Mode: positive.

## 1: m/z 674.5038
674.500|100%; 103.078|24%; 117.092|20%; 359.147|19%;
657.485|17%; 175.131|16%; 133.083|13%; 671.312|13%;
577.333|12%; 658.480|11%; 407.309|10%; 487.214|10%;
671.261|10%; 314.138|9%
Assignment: Composition C33H72NO12+; not identified further. This scan alone may not settle the call. Observed at 5.3 min.

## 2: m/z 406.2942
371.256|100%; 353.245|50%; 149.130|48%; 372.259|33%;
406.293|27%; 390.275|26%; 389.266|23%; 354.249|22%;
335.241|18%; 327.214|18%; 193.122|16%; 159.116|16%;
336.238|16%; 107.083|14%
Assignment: Composition C24H40NO4+; not identified further. Observed at 5.4 min.

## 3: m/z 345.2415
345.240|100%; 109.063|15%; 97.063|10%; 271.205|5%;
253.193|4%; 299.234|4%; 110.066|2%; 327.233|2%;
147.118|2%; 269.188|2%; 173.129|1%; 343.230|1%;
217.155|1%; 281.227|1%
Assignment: Composition C22H33O3+; not identified further. This scan alone may not settle the call. Observed at 5.3 min.

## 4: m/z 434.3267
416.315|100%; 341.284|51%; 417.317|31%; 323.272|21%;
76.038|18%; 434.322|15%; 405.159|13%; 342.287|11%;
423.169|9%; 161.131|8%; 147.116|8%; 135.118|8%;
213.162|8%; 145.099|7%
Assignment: [M+H]+ of C26H43NO4; best candidate, uncertain: Glycolithocholic acid, CC(CCC(=O)NCC(=O)O)C1CCC2C3CCC4CC(O)CCC4(C)C3CCC12C. Class: Steroids and steroid derivatives. Estimated probability 0.54. Observed at 5.2 min.
Peak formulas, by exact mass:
- 416.315: C26H42NO3+ loss of H2O
- 341.284: C24H37O+ loss of C2H7NO3
- 323.272: C24H35+
- 161.131: C12H17+
- 147.116: C11H15+
- 76.038: C2H6NO2+
Possible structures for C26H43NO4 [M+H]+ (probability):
- 0.54 Glycolithocholic acid, CC(CCC(=O)NCC(=O)O)C1CCC2C3CCC4CC(O)CCC4(C)C3CCC12C
- 0.03 CC(CC(O)C(=O)NCC(=O)O)C1CCC2C3CCC4CCCCC4(C)C3CCC12C
- 0.43 something else

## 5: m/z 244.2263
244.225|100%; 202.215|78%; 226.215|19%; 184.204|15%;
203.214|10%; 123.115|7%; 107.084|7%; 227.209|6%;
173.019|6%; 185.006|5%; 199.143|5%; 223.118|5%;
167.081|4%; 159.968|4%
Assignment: C14H30NO2+; most likely C14H29NO2 as [M+H]+. No structure assigned. This scan alone may not settle the call. Estimated probability 0.89. Observed at 5.2 min.
Peak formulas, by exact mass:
- 244.225: C14H30NO2+ precursor
- 226.215: C14H28NO+ loss of H2O
- 202.215: C12H28NO+ loss of C2H2O
Possible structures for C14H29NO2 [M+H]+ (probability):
- 0.28 N-(12-hydroxydodecyl)acetamide, CC(=O)NCCCCCCCCCCCCO
- 0.06 N-[(11R)-11-hydroxydodecyl]acetamide, CC(=O)NCCCCCCCCCCC(C)O
- 0.66 something else

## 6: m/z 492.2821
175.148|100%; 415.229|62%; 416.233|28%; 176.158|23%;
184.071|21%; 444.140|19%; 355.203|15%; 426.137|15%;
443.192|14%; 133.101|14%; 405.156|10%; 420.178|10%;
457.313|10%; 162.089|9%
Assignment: C23H42NO10+; most likely C23H38O10 as [M+NH4]+. No structure assigned. This scan alone may not settle the call. Estimated probability 0.87. Observed at 5.5 min.
Peak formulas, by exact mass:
- 415.229: C21H35O8+ loss of C2H7NO2
- 175.148: C13H19+
- 133.101: C10H13+

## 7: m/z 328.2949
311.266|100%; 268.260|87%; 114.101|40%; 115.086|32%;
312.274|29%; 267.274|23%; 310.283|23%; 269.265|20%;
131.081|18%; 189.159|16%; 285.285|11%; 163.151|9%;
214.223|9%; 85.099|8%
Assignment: Neutral losses: H2O to 310.283. Fragments with one fitting formula: 131.081 C5H11N2O2+, 115.086 C5H11N2O+. No confident formula. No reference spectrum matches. Observed at 5.4 min.

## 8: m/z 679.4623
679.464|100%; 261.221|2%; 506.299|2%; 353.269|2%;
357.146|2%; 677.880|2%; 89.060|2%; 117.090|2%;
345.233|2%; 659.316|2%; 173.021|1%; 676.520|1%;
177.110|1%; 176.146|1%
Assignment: Best ion formula, uncertain: C33H68NaO12+. Another ion of the same compound would help confirm this. Observed at 5.3 min.

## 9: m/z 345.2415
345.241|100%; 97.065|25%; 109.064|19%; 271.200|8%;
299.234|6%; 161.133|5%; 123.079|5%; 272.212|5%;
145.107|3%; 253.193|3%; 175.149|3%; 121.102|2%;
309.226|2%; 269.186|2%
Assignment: [M+H]+ of C22H32O3; best candidate, uncertain: 3-oxo-23,24-bisnor-4-cholenoate, CC(C(=O)O)C1CCC2C3CCC4=CC(=O)CCC4(C)C3CCC12C. Estimated probability 0.53. Observed at 5.2 min.
Peak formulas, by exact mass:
- 345.241: C22H33O3+ precursor
- 299.234: C21H31O+ loss of CH2O2
- 272.212: C19H28O+•
- 253.193: C19H25+ loss of C3H8O3
- 175.149: C13H19+
- 161.133: C12H17+
- 123.079: C8H11O+
- 109.064: C7H9O+
- 97.065: C6H9O+
Possible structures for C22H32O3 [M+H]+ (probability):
- 0.53 3-oxo-23,24-bisnor-4-cholenoate, CC(C(=O)O)C1CCC2C3CCC4=CC(=O)CCC4(C)C3CCC12C
- 0.06 CC(O)(C=O)C1CCC2C3CCC4=CC(=O)CCC4(C)C3CCC21C
- 0.04 Testosterone propionate, CCC(=O)OC1CCC2C3CC=C4CC(=O)CCC4(C)C3CCC12C
- 0.37 something else

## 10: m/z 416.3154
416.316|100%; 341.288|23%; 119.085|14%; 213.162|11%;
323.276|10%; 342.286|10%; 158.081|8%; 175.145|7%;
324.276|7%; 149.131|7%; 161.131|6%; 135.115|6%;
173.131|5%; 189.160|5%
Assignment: Composition C26H42NO3+; not identified further. This scan alone may not settle the call. Observed at 5.3 min.

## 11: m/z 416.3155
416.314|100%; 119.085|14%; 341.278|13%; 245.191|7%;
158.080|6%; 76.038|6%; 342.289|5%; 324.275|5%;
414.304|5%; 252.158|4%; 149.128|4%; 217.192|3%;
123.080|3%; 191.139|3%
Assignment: [M+H-H2O]+ of C26H43NO4; probably Glycolithocholic acid, CC(CCC(=O)NCC(=O)O)C1CCC2C3CCC4CC(O)CCC4(C)C3CCC12C or a near isomer. Observed at 5.2 min.

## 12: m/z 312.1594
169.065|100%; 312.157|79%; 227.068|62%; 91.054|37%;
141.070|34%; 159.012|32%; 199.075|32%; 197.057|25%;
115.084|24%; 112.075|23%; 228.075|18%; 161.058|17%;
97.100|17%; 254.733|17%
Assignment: [M+H]+ of C19H21NO3, probably Piperettine, O=C(C=CC=CC=Cc1ccc2c(c1)OCO2)N1CCCCC1. Class: Benzodioxoles. Estimated probability 0.72. Observed at 5.4 min.
Peak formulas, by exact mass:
- 312.157: C19H22NO3+ precursor
- 227.068: C14H11O3+ from *C(=O)C=CC=CC=Cc1ccc2c(c1)OCO2
- 199.075: C13H11O2+ from *C=CC=CC=Cc1ccc2c(c1)OCO2
- 169.065: C12H9O+
- 141.070: C11H9+
- 112.075: C6H10NO+ from *C(=O)N1CCCCC1
- 97.100: C7H13+
- 91.054: C7H7+ benzyl/tropylium
Possible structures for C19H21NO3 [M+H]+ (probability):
- 0.72 Piperettine, O=C(C=CC=CC=Cc1ccc2c(c1)OCO2)N1CCCCC1
- 0.28 something else

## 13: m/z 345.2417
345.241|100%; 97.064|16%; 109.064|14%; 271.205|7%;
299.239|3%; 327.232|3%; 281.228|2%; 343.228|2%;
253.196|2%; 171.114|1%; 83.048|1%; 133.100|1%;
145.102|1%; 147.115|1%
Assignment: [M+H]+ of C22H32O3; best candidate, uncertain: 3-oxo-23,24-bisnor-4-cholenoate, CC(C(=O)O)C1CCC2C3CCC4=CC(=O)CCC4(C)C3CCC12C. Class: Steroids and steroid derivatives. Estimated probability 0.55. Observed at 5.3 min.
Peak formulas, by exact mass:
- 345.241: C22H33O3+ precursor
- 327.232: C22H31O2+ loss of H2O
- 271.205: C19H27O+ loss of C3H6O2
- 253.196: C19H25+ loss of C3H8O3
- 145.102: C11H13+
- 133.100: C10H13+
- 109.064: C7H9O+
- 97.064: C6H9O+
Possible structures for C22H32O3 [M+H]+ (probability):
- 0.55 3-oxo-23,24-bisnor-4-cholenoate, CC(C(=O)O)C1CCC2C3CCC4=CC(=O)CCC4(C)C3CCC12C
- 0.06 CC(O)(C=O)C1CCC2C3CCC4=CC(=O)CCC4(C)C3CCC21C
- 0.04 Testosterone propionate, CCC(=O)OC1CCC2C3CC=C4CC(=O)CCC4(C)C3CCC12C
- 0.35 something else

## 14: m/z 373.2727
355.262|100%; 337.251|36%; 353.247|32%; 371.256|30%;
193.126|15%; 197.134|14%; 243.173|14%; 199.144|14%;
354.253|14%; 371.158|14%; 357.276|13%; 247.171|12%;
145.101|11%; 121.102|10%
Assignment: Composition C24H37O3+; not identified further. This scan alone may not settle the call. Estimated probability 0.97. Observed at 5.4 min.
Peak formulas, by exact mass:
- 355.262: C24H35O2+ loss of H2O
- 337.251: C24H33O+ loss of 2 H2O
- 243.173: C17H23O+
- 145.101: C11H13+

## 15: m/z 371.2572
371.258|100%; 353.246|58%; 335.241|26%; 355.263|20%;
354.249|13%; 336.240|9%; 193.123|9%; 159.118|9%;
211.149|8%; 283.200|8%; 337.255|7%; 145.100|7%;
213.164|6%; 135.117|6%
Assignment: Composition C24H35O3+; not identified further. This scan alone may not settle the call. Observed at 5.4 min.

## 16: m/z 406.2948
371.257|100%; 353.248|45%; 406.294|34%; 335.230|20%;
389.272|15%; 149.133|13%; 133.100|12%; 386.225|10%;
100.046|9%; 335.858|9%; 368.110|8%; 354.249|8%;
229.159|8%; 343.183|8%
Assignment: C24H40NO4+; most likely C24H36O4 as [M+NH4]+. No structure assigned. Class: Steroids and steroid derivatives. Estimated probability 0.79. Observed at 5.3 min.
Peak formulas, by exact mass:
- 406.294: C24H40NO4+ precursor
- 371.257: C24H35O3+ loss of H2O + NH3
- 353.248: C24H33O2+ loss of 2 H2O + NH3
- 229.159: C16H21O+
- 149.133: C11H17+
- 133.100: C10H13+
Possible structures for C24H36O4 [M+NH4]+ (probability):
- 0.26 3,12-Diketocholanic acid, CC(CCC(=O)O)C1CCC2C3CCC4CC(=O)CCC4(C)C3CC(=O)C12C
- 0.07 3,7-Diketocholanic acid, CC(CCC(=O)O)C1CCC2C3C(=O)CC4CC(=O)CCC4(C)C3CCC12C
- 0.06 3beta-Hydroxy-19-oxochol-5-en-24-oic Acid, CC(CCC(=O)O)C1CCC2C3CC=C4CC(O)CCC4(C=O)C3CCC12C
- 0.04 CC(CCC(=O)O)C1CCC2C3CCC4CC(=O)C(=O)CC4(C)C3CCC12C
- 0.57 something else

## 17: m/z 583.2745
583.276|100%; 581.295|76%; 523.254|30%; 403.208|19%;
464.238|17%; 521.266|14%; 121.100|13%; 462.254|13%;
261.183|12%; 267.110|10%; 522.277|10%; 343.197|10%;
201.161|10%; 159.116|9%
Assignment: Neutral losses: C2H4O2 to 523.254, C6H12O6 to 403.208. Fragments with one fitting formula: 159.116 C12H15+, 121.100 C9H13+. No confident formula. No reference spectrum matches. Observed at 5.5 min.

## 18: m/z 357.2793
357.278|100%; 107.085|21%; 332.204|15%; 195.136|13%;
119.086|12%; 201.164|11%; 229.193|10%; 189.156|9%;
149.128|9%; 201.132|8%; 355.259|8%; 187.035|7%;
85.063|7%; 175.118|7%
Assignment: Best ion formula, uncertain: C24H37O2+. Observed at 5.3 min.

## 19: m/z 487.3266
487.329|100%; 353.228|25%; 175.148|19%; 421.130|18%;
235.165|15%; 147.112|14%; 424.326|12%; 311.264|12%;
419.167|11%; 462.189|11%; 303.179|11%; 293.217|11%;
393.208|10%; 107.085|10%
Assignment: Fragments with one fitting formula: 147.112 C6H15N2O2+, 107.085 C8H11+. No confident formula. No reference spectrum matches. Observed at 5.3 min.

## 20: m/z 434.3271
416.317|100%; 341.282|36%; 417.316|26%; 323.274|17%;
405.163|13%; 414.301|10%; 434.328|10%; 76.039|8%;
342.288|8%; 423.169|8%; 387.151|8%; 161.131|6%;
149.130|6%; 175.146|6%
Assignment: [M+H]+ of C26H43NO4; best candidate, uncertain: Glycolithocholic acid, CC(CCC(=O)NCC(=O)O)C1CCC2C3CCC4CC(O)CCC4(C)C3CCC12C. Estimated probability 0.53. Observed at 5.3 min.
Peak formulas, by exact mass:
- 434.328: C26H44NO4+ precursor
- 416.317: C26H42NO3+ loss of H2O
- 341.282: C24H37O+ loss of C2H7NO3
- 323.274: C24H35+
- 161.131: C12H17+
- 76.039: C2H6NO2+
Possible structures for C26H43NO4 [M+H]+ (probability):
- 0.53 Glycolithocholic acid, CC(CCC(=O)NCC(=O)O)C1CCC2C3CCC4CC(O)CCC4(C)C3CCC12C
- 0.03 CC(CC(O)C(=O)NCC(=O)O)C1CCC2C3CCC4CCCCC4(C)C3CCC12C
- 0.44 something else

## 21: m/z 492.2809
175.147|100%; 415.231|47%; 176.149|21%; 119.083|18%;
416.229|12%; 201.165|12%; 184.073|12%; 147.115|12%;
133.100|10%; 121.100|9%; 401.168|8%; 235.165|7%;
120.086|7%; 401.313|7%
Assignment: C23H42NO10+; most likely C23H38O10 as [M+NH4]+. No structure assigned. This scan alone may not settle the call. Estimated probability 0.87. Observed at 5.4 min.
Peak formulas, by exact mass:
- 416.229: C20H34NO8+ loss of C3H8O2
- 415.231: C21H35O8+ loss of C2H7NO2
- 184.073: C9H12O4+•
- 175.147: C13H19+
- 133.100: C10H13+
- 121.100: C9H13+

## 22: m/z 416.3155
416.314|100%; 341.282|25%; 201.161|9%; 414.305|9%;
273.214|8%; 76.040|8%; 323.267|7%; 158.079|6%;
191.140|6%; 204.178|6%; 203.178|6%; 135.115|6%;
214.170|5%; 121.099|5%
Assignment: Composition C26H42NO3+; not identified further. Observed at 5.3 min.

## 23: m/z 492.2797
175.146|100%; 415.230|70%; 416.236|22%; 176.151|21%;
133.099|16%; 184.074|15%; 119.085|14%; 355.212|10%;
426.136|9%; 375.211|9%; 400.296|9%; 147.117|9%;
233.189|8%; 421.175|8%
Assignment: Composition C23H42NO10+; not identified further. This scan alone may not settle the call. Much of the strong signal is not assigned to this ion. Observed at 5.4 min.

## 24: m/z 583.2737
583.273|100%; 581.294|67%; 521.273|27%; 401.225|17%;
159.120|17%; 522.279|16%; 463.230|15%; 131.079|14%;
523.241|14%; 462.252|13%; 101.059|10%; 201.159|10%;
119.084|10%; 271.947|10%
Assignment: Best ion formula, uncertain: C27H44NaO12+. This scan alone may not settle the call. Observed at 5.5 min.

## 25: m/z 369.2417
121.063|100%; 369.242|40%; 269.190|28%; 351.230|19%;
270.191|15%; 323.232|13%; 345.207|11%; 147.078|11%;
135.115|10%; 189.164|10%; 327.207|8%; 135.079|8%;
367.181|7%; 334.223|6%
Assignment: Best ion formula, uncertain: C24H33O3+. This scan alone may not settle the call. Observed at 5.5 min.

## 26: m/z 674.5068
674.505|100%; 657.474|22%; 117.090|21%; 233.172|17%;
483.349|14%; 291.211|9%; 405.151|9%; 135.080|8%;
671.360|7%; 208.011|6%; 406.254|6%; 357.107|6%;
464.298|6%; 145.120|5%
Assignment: Composition C33H72NO12+; not identified further. This scan alone may not settle the call. Observed at 5.3 min.

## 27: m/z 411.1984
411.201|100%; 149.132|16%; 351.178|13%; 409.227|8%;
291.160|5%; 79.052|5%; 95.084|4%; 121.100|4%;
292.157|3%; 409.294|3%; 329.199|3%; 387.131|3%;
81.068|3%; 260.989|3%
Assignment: Best ion formula, uncertain: C19H32NaO8+. Estimated probability 0.82. Observed at 5.2 min.
Peak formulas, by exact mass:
- 411.201: C19H32NaO8+ precursor
- 351.178: C17H28NaO6+ loss of C2H4O2
- 291.160: C17H23O4+
- 149.132: C11H17+
- 121.100: C9H13+
- 95.084: C7H11+

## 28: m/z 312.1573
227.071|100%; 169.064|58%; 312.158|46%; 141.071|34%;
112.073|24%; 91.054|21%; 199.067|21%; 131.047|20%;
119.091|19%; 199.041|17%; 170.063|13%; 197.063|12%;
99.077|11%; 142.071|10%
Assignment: Composition C19H22NO3+; not identified further. This scan alone may not settle the call. Observed at 5.5 min.

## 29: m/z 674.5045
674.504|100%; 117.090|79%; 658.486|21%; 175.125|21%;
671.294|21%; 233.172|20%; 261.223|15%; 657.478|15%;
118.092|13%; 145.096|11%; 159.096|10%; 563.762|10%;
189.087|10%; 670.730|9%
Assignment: Composition C33H72NO12+; not identified further. This scan alone may not settle the call. Observed at 5.3 min.

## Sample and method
Organism: Homo sapiens
Instrument: maXis
Preparation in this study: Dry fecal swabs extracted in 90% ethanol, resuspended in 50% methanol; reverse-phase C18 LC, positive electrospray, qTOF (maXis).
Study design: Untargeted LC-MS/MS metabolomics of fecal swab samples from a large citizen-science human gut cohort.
Material: feces
Extract: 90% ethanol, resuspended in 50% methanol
Project: AmericanGut3K dataset
Tags: Fecal
